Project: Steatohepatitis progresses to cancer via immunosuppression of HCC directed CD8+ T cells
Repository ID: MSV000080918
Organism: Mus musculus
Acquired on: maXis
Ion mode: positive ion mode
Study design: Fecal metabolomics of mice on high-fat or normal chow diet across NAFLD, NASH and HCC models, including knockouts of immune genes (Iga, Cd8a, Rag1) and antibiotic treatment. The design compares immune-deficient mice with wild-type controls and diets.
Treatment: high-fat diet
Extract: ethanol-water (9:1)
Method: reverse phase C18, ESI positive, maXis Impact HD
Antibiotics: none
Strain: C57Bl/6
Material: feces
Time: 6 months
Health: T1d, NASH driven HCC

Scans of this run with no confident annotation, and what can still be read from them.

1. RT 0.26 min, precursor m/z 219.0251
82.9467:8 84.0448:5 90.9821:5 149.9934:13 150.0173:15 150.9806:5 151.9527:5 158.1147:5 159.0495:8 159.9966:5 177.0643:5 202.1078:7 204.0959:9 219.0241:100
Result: Reads as inorganic or metal-containing ion. A better scan would help confirm this. Confidence 0.78.

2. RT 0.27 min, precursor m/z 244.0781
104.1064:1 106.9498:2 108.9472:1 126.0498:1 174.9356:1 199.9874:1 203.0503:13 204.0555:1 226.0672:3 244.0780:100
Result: Ion formula C8H15NNaO6+; adduct and structure open. A better scan would help confirm this.

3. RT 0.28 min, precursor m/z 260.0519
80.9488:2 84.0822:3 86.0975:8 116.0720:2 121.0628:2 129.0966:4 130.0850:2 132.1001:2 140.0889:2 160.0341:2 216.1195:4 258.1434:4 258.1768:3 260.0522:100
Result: Tentative composition C6H15NO8P+. A better scan would help confirm this.

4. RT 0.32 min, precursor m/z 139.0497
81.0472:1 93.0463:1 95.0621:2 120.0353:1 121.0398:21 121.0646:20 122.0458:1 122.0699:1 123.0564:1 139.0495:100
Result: [M+H]+ of C6H6N2O2; best candidate, uncertain: Urocanic acid, O=C(O)C=Cc1cnc[nH]1. Confidence 0.63.
Possible structures for C6H6N2O2 [M+H]+ (probability): Urocanic acid, O=C(O)C=Cc1cnc[nH]1: 63%; other: 37%
Assigned peaks: m/z 121.0398 C6H5N2O+; m/z 139.0495 C6H7N2O2+ precursor

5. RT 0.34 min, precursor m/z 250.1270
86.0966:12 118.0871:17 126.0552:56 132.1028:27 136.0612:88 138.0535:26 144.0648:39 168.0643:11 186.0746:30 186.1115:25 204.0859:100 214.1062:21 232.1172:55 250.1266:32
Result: C10H20NO6+; most likely C10H19NO6 as [M+H]+. No structure assigned. Likely class: Organooxygen compounds. Confidence 0.87.
Possible structures for C10H19NO6 [M+H]+ (probability): CCOC1OC(CO)C(O)C(O)C1NC(C)=O: 49%; CCOC1C(O)C(CO)OC(O)C1NC(C)=O (in silico): 3%; other: 48%
Assigned peaks: m/z 86.0966 C5H12N+; m/z 126.0552 C6H8NO2+; m/z 138.0535 C7H8NO2+; m/z 144.0648 C6H10NO3+; m/z 168.0643 C8H10NO3+; m/z 186.0746 C8H12NO4+; m/z 186.1115 C9H16NO3+; m/z 204.0859 C8H14NO5+; m/z 214.1062 C10H16NO4+; m/z 232.1172 C10H18NO5+; m/z 250.1266 C10H20NO6+ precursor

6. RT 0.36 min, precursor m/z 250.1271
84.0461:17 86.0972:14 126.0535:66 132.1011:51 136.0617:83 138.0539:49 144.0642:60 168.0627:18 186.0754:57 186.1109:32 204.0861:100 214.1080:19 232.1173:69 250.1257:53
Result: Mass differences fit H2O to 232.1173, C2H6O to 204.0861, CH2O2 + H2O to 186.1109. Low-mass fragments fit 86.0972 C5H12N+.

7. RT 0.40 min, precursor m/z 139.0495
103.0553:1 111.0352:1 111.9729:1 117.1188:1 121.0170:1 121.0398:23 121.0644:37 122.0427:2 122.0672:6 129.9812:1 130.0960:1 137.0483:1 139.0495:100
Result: Ion formula C6H7N2O2+; adduct and structure open.

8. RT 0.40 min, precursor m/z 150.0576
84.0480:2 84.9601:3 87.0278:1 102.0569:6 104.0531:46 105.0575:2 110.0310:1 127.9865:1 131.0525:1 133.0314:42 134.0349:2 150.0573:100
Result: [M+H]+ of C5H11NO2S, probably Methionine, CSCCC(N)C(=O)O. Likely class: Carboxylic acids and derivatives. A better scan would help confirm this. Confidence 0.81.
Possible structures for C5H11NO2S [M+H]+ (probability): Methionine, CSCCC(N)C(=O)O: 81%; other: 19%
Assigned peaks: m/z 104.0531 C4H10NS+; m/z 133.0314 C5H9O2S+; m/z 150.0573 C5H12NO2S+ precursor

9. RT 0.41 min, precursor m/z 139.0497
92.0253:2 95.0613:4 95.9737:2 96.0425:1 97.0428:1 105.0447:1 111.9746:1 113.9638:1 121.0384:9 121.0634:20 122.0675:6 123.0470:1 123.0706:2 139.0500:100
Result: Ion formula C6H7N2O2+; adduct and structure open.

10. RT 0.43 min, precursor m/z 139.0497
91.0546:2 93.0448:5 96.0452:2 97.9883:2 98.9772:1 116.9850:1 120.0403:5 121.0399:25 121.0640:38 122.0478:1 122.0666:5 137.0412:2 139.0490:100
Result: Ion formula C6H7N2O2+; adduct and structure open.

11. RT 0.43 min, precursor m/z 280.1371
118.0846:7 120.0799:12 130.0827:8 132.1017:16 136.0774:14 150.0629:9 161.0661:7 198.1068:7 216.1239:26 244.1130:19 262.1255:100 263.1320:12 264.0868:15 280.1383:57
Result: Tentative composition C11H22NO7+. A better scan would help confirm this.

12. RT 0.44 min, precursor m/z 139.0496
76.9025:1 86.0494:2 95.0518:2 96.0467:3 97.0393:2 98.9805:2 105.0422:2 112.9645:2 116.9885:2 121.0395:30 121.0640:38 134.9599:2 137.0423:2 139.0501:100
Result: Ion formula C6H7N2O2+; adduct and structure open.

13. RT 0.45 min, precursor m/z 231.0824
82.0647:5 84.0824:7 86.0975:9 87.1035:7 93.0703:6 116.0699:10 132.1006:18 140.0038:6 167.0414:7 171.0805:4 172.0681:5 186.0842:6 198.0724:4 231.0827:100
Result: Low-mass fragments fit 93.0703 C7H9+.

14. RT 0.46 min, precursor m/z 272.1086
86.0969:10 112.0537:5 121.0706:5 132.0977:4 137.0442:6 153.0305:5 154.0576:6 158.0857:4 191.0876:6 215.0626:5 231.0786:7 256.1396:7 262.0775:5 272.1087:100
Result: Ion formula C10H19NNaO6+; adduct and structure open. Another ion of the same compound would help confirm this.

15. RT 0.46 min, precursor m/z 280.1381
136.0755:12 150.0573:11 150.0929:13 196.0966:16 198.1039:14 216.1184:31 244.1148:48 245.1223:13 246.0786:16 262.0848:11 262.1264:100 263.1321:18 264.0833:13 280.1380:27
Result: Ion formula C11H22NO7+; adduct and structure open. A better scan would help confirm this.

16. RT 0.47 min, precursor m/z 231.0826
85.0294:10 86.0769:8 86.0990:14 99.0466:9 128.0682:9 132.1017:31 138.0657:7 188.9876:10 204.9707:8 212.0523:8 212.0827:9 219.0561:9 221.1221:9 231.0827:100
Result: Tentative composition C8H16NaO6+. Another ion of the same compound would help confirm this.

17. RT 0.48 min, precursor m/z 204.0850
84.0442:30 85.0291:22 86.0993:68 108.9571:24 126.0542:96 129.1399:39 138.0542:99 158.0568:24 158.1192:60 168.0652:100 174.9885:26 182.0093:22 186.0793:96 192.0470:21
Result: Ion formula C8H14NO5+; adduct and structure open.

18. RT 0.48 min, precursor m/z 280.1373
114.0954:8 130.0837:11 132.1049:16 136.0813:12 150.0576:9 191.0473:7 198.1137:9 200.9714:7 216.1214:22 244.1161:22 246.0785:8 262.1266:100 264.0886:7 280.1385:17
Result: Ion formula C11H22NO7+; adduct and structure open. A better scan would help confirm this. Confidence 0.91.
Possible structures for C11H21NO7 [M+H]+ (probability): CC(C)C(NCC(=O)C(O)C(O)C(O)CO)C(=O)O: 28%; N-(1-Deoxy-1-fructosyl)valine, CC(C)C(NCC1(O)OC(CO)C(O)C1O)C(=O)O: 12%; N-(1-deoxy-fructopyranos-1-yl)-valine betaine, CC(C)C(NCC1(O)OCC(O)C(O)C1O)C(=O)O: 8%; Fructosyl valine, CC(C)C(NC1(CO)OC(CO)C(O)C1O)C(=O)O: 3%; other: 49%
Assigned peaks: m/z 216.1214 C10H18NO4+; m/z 244.1161 C11H18NO5+; m/z 262.1266 C11H20NO6+; m/z 280.1385 C11H22NO7+ precursor

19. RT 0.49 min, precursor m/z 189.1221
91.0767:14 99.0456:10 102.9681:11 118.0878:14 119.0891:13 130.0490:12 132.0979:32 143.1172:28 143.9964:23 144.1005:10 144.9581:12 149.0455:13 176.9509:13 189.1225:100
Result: C8H17N2O3+; most likely C8H16N2O3 as [M+H]+. No structure assigned.

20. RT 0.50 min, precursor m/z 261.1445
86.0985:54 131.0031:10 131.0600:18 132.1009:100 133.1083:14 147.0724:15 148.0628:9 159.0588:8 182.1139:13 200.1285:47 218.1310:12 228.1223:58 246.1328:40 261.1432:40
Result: Tentative composition C11H21N2O5+. A better scan would help confirm this.

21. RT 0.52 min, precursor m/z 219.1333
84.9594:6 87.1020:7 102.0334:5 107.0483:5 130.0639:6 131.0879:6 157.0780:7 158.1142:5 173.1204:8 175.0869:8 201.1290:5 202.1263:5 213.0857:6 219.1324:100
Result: Ion formula C9H19N2O4+; adduct and structure open. A better scan would help confirm this.

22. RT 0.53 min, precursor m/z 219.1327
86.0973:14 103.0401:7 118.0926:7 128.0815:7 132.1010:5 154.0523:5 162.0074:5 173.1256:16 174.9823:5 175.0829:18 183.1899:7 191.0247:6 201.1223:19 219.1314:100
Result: Mass differences fit H2O to 201.1223.

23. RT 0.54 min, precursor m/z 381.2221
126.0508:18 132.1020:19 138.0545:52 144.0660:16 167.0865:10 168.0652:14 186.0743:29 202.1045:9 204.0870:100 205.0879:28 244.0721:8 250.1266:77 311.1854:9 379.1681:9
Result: Low-mass fragments fit 144.0660 C6H10NO3+, 132.1020 C6H14NO2+.

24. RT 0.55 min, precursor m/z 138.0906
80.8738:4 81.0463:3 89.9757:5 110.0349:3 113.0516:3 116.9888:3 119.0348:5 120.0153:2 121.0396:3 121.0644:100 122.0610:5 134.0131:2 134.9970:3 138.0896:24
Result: Ion formula C8H12NO+; adduct and structure open. A better scan would help confirm this. Confidence 0.97.
Assigned peaks: m/z 121.0644 C8H9O+; m/z 138.0896 C8H12NO+ precursor

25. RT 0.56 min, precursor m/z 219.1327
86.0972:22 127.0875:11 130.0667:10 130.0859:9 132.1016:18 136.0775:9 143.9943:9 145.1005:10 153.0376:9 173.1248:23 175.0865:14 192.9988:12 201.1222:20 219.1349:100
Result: Ion formula C9H19N2O4+; adduct and structure open.

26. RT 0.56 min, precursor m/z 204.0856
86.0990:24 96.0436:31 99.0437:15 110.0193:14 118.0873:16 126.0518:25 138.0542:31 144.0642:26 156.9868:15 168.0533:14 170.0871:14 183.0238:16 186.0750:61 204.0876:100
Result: Ion formula C8H14NO5+; adduct and structure open.

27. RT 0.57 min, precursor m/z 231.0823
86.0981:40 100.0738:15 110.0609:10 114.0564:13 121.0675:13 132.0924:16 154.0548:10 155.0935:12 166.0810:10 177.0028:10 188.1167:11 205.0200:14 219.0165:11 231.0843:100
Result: Unassigned.

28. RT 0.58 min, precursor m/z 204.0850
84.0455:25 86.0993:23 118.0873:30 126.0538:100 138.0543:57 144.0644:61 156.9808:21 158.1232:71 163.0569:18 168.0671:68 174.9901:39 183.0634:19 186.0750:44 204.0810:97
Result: Ion formula C8H14NO5+; adduct and structure open.

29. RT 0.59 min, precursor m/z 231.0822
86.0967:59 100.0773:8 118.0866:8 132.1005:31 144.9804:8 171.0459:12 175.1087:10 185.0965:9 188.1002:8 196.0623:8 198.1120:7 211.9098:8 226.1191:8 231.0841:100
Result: Unassigned.
